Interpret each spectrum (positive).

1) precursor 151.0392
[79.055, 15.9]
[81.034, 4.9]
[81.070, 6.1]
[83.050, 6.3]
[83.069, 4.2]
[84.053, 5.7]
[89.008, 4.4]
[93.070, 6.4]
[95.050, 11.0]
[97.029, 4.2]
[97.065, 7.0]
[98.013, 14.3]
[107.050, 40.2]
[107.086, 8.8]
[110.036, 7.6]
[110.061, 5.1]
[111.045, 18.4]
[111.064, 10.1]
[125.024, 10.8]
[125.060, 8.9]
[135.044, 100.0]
Composition C8H7O3+; not identified further. It comes off at 6.4 min.

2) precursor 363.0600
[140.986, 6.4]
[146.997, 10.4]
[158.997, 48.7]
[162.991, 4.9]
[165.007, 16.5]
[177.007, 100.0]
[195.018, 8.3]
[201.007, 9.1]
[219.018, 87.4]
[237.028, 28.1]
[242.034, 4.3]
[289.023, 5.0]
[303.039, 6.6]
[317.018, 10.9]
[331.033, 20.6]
Reads as metal adduct ion. It comes off at 6.3 min.

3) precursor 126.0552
[70.066, 0.8] (C4H8N+ (loss of C2O2))
[71.930, 0.6]
[80.022, 1.1]
[80.050, 10.2] (C5H6N+ (loss of CH2O2))
[81.034, 1.3] (C5H5O+ (loss of CH3NO))
[84.045, 1.5] (C4H6NO+ (loss of C2H2O))
[84.081, 2.0]
[84.960, 12.1]
[98.032, 0.7]
[98.061, 2.1] (C5H8NO+ (loss of CO))
[99.045, 0.5] (C5H7O2+ (loss of HCN))
[102.971, 4.6]
[107.951, 1.2]
[108.045, 9.3] (C6H6NO+ (loss of H2O))
[120.981, 4.7]
[126.055, 100.0] (precursor)
Composition C6H8NO2+; not identified further. It comes off at 6.6 min.
Chance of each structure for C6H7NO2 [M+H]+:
4-Aminocatechol, Nc1ccc(O)c(O)c1 (14%)
aminohydroquinone, Nc1cc(O)ccc1O (5%)
other (81%)

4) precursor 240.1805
[89.060, 57.7] (C4H9O2+)
[107.071, 7.1] (C4H11O3+)
[126.055, 4.3]
[133.086, 30.2]
[134.060, 4.2]
[136.076, 5.8]
[151.097, 5.9] (C6H15O4+ (loss of C4H11NO))
[162.055, 4.2]
[177.112, 8.7] (C8H17O4+ (loss of C2H9NO))
[194.081, 9.0]
[195.123, 100.0] (C8H19O5+ (loss of C2H7N))
[222.076, 43.6]
Likely formula C10H22O5 ([M+NH4]+, ion C10H26NO5+). Likely class: Organooxygen compounds. It comes off at 6.5 min.
Chance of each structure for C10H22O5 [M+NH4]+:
3,6,9,12-Tetraoxatetradecan-1-ol, CCOCCOCCOCCOCCO (49%)
other (51%)

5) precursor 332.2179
[72.081, 29.5] (C4H10N+)
[86.097, 100.0] (C5H12N+)
[185.165, 33.2] (C10H21N2O+)
[191.972, 12.0]
[199.181, 17.1] (C11H23N2O+)
[213.160, 13.1] (C11H21N2O2+)
[227.176, 4.8] (C12H23N2O2+)
[271.961, 6.9]
[289.972, 12.1]
Likely formula C15H29N3O5 ([M+H]+, ion C15H30N3O5+). Likely class: Polypeptides. It comes off at 6.4 min.
Chance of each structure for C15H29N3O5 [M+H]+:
Ile-Ile-Ser, CCC(C)C(N)C(=O)NC(C(=O)NC(CO)C(=O)O)C(C)CC (9%)
Ile-Leu-Ser, CCC(C)C(N)C(=O)NC(CC(C)C)C(=O)NC(CO)C(=O)O (8%)
Leu-Ile-Ser, CCC(C)C(NC(=O)C(N)CC(C)C)C(=O)NC(CO)C(=O)O (7%)
Leu-Leu-Ser, CC(C)CC(N)C(=O)NC(CC(C)C)C(=O)NC(CO)C(=O)O (5%)
other (71%)

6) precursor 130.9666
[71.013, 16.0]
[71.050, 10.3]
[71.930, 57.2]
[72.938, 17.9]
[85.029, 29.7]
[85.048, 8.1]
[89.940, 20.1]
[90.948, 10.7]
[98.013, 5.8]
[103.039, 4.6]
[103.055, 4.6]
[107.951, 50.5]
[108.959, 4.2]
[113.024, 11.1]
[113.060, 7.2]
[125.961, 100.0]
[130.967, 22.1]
Reads as inorganic or metal-containing ion. It comes off at 6.7 min.

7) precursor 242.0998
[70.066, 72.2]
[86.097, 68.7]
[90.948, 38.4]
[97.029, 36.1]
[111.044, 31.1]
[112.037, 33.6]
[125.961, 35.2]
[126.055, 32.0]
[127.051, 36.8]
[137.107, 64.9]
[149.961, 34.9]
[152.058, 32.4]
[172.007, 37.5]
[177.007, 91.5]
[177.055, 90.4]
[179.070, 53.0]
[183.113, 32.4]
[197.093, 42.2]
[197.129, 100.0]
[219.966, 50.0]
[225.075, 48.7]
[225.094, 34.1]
Composition C9H17NNaO5+; not identified further. A better scan would help confirm this. Some main peaks are unassigned, so the spectrum may be mixed. It comes off at 6.4 min.

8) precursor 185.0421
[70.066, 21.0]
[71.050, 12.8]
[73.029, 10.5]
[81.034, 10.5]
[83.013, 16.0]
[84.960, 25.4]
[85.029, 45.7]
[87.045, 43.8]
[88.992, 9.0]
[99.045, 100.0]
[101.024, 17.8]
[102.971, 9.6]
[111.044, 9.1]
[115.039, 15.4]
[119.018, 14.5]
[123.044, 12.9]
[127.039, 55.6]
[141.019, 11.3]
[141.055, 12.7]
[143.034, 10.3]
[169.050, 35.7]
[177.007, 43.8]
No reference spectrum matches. Formula: undetermined. Fragments with one fitting formula: 115.039 C5H7O3+, 101.024 C4H5O3+, 99.045 C5H7O2+, 87.045 C4H7O2+, 85.029 C4H5O2+, 73.029 C3H5O2+. It comes off at 6.5 min.

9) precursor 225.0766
[81.034, 7.0] (C5H5O+)
[85.029, 6.4] (C4H5O2+)
[86.097, 6.0]
[93.070, 5.5] (C7H9+)
[95.050, 6.9] (C6H7O+)
[109.029, 13.0] (C6H5O2+)
[111.985, 5.9]
[128.023, 6.9]
[149.060, 21.3] (C9H9O2+ (loss of C2H4O3))
[160.021, 5.3]
[161.060, 13.6] (C10H9O2+ (loss of CH2O2 + H2O))
[165.014, 28.7]
[165.055, 8.1] (C9H9O3+ (loss of C2H4O2))
[177.007, 5.9]
[177.055, 100.0] (C10H9O3+ (loss of CH4O2))
[179.030, 18.8]
[179.070, 42.2] (C10H11O3+ (loss of CH2O2))
[183.065, 8.2] (C9H11O4+ (loss of C2H2O))
[189.055, 38.4] (C11H9O3+ (loss of 2 H2O))
[207.025, 5.8]
[207.065, 20.9] (C11H11O4+ (loss of H2O))
[225.075, 27.4] (precursor)
Likely formula C11H12O5 ([M+H]+, ion C11H13O5+). It comes off at 6.4 min.

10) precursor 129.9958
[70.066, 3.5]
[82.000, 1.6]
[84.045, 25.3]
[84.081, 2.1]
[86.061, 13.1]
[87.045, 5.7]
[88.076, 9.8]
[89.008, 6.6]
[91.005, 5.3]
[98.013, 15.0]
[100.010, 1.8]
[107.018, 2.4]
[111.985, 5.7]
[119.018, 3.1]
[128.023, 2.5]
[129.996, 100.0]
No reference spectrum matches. Formula: undetermined. Neutral losses: H2O to 111.985. It comes off at 6.3 min.

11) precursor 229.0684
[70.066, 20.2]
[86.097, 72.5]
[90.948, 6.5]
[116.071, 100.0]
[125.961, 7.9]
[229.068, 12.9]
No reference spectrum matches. Formula: undetermined. Fragments with one fitting formula: 70.066 C4H8N+. It comes off at 6.4 min.

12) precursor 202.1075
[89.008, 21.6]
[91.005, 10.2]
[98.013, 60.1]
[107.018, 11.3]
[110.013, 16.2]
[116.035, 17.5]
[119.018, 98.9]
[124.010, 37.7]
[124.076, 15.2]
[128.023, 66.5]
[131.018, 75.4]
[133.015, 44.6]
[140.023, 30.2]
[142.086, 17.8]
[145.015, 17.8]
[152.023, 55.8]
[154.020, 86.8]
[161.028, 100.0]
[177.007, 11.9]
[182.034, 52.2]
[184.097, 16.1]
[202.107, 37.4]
Composition C9H16NO4+; not identified further. A better scan would help confirm this. Some main peaks are unassigned, so the spectrum may be mixed. It comes off at 6.4 min.

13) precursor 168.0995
[70.066, 100.0] (C4H8N+ (loss of C3H7NaO2))
[72.045, 10.3] (C3H6NO+ (loss of C4H9NaO))
[80.050, 8.2] (C5H6N+ (loss of C2H9NaO2))
[81.034, 5.4] (C5H5O+ (loss of C2H10NNaO))
[81.070, 6.3] (C6H9+ (loss of CH6NNaO2))
[95.050, 17.1] (C6H7O+ (loss of CH8NNaO))
[96.081, 6.7] (C6H10N+ (loss of CH5NaO2))
[98.061, 29.5] (C5H8NO+ (loss of C2H7NaO))
[99.045, 6.6] (C5H7O2+ (loss of C2H8NNa))
[109.029, 5.6]
[109.065, 10.5] (C7H9O+ (loss of H6NNaO))
[111.044, 22.5]
[119.018, 4.2]
[123.044, 84.7]
[123.081, 4.8]
[125.060, 7.0]
[126.055, 7.2]
[127.039, 5.8]
[141.102, 12.5]
[151.039, 19.3]
[151.086, 10.0]
Likely formula C7H15NO2 ([M+Na]+, ion C7H15NNaO2+). Another ion of the same compound would help confirm this. It comes off at 6.5 min.

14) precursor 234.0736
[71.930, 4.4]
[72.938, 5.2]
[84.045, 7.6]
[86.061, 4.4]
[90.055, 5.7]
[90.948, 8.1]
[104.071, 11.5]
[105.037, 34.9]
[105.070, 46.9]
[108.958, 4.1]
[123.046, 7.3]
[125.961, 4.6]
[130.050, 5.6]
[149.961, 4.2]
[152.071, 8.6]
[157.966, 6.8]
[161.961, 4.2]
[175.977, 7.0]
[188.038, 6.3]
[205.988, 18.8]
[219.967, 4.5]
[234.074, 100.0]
Composition C10H13NNaO4+; not identified further. Another ion of the same compound would help confirm this. It comes off at 6.6 min.

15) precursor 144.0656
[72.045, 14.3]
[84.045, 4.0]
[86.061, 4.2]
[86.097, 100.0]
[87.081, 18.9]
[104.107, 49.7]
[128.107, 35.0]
Composition C6H10NO3+; not identified further. A better scan would help confirm this. Some main peaks are unassigned, so the spectrum may be mixed. It comes off at 6.7 min.

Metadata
Study organism: Streptomyces
Instrument: Q Exactive
Genotype: wild type
Extract: methanol
Title: Comparative genomics metabolomics analysis of Streptomyces species
